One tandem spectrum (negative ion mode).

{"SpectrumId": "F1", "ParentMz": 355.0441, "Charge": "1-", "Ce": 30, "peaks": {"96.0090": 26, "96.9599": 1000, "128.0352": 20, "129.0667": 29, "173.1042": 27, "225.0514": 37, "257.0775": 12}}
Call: C10H15N2O10S-; most likely C9H14N2O8S as [M+HCOO]-. No structure assigned. Another ion of the same compound would help confirm this. (p = 0.78). tR 1.0 min.
Fragment ions: m/z 96.9599 HO4S-

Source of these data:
Species: Mus musculus
MS platform: Thermo Orbitrap Exploris 120
Sample metadata: extract: 80% methanol-water; time: 8 weeks; treatment: saline control (gavage); dose: 0 mg/kg; strain: C57BL/6J; material: ileal contents
Project: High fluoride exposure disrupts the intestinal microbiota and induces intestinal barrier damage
